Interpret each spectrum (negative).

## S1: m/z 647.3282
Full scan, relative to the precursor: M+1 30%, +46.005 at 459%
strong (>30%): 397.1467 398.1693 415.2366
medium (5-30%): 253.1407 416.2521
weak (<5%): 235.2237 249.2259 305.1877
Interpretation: Best ion formula, uncertain: C31H51O14-. Another ion of the same compound would help confirm this. RT 3934 s. CE 35.

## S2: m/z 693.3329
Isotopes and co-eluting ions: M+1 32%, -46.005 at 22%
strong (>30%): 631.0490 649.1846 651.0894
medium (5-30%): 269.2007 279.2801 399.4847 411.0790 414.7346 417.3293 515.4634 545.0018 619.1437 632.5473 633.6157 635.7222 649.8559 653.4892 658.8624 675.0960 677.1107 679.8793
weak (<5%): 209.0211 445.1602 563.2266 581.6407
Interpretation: Best ion formula, uncertain: C32H53O16-. This scan alone may not settle the call. Some main peaks are unassigned, so the spectrum may be mixed. RT 3934 s. CE 35.

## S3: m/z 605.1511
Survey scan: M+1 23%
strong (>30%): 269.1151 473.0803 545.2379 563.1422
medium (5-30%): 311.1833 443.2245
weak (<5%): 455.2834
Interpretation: Composition C28H29O15-; not identified further. This scan alone may not settle the call. Some main peaks are unassigned, so the spectrum may be mixed. RT 3943 s. CE 35.

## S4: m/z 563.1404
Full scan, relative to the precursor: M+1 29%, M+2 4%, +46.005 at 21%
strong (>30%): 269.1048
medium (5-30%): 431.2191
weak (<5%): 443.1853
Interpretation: Composition C26H27O14-; not identified further. This scan alone may not settle the call. RT 3921 s. CE 35.

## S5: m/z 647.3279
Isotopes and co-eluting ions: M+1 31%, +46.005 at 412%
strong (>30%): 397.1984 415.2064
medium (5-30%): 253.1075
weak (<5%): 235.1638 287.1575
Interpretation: Best ion formula, uncertain: C31H51O14-. Another ion of the same compound would help confirm this. Some main peaks are unassigned, so the spectrum may be mixed. RT 3926 s. CE 35.

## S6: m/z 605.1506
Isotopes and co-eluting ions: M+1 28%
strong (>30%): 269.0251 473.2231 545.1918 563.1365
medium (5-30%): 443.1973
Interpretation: Composition C28H29O15-; not identified further. This scan alone may not settle the call. RT 3919 s. CE 35.

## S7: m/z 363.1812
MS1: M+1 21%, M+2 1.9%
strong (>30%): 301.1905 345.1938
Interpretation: Composition C20H27O6-; not identified further. This scan alone may not settle the call. Some main peaks are unassigned, so the spectrum may be mixed. RT 3893 s. CE 35.

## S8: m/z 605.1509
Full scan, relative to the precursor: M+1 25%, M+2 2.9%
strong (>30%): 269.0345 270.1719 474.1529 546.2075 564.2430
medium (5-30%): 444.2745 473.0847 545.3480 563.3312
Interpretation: Composition C28H29O15-; not identified further. This scan alone may not settle the call. Some main peaks are unassigned, so the spectrum may be mixed. RT 3896 s. CE 35.

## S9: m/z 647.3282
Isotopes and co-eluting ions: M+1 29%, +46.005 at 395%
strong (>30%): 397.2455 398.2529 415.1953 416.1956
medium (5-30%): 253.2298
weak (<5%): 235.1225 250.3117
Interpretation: Best ion formula, uncertain: C31H51O14-. Another ion of the same compound would help confirm this. RT 3930 s. CE 35.
Fragment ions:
  397.2455 = C18H37O9-

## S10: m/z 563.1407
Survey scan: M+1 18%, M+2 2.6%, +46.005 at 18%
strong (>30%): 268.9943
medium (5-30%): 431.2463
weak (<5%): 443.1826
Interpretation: Best ion formula, uncertain: C26H27O14-. RT 3915 s. CE 35.
Structure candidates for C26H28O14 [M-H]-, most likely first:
  Schaftoside, O=c1cc(-c2ccc(O)cc2)oc2c(C3OCC(O)C(O)C3O)c(O)c(C3OC(CO)C(O)C(O)C3O)c(O)c12: 0.26
  not listed: 0.74

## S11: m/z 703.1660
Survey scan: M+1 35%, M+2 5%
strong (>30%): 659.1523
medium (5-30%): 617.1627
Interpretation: Formula candidates: C28H35N2O17S- 0.75. Top candidate: [M-H]- of C28H36N2O17S. RT 3932 s. CE 35.

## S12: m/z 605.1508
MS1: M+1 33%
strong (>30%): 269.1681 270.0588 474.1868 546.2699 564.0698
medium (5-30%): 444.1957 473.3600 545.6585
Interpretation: Composition C28H29O15-; not identified further. This scan alone may not settle the call. Some main peaks are unassigned, so the spectrum may be mixed. RT 3927 s. CE 35.

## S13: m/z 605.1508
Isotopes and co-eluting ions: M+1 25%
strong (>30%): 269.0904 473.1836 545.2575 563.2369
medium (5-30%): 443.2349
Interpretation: Composition C28H29O15-; not identified further. This scan alone may not settle the call. RT 3940 s. CE 35.

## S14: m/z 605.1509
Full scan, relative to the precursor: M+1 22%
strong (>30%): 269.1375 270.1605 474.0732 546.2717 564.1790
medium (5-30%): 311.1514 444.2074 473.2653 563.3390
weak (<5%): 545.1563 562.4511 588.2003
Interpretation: Composition C28H29O15-; not identified further. This scan alone may not settle the call. Some main peaks are unassigned, so the spectrum may be mixed. RT 3894 s. CE 35.

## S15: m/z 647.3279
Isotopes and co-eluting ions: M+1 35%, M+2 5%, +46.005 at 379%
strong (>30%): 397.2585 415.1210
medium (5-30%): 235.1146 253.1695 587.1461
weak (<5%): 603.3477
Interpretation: Best ion formula, uncertain: C31H51O14-. Another ion of the same compound would help confirm this. RT 3923 s. CE 35.
Fragment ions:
  397.2585 = C22H37O6-

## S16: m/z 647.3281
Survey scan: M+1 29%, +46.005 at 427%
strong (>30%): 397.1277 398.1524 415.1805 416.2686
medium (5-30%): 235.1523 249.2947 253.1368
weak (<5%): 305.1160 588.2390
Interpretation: Best ion formula, uncertain: C31H51O14-. Another ion of the same compound would help confirm this. Some main peaks are unassigned, so the spectrum may be mixed. RT 3932 s. CE 35.

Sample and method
Listed for the study as a whole: Petroselinum crispum, blank sample
Acquired on: LTQ-FT (Thermo Fisher Scientific)
This injection: cultivar: Paramount; organism: Petroselinum crispum; treatment: greenhouse grown, 34S labeled; tissue: shoot
Dataset: LC-MS analysis of parsley
Accession: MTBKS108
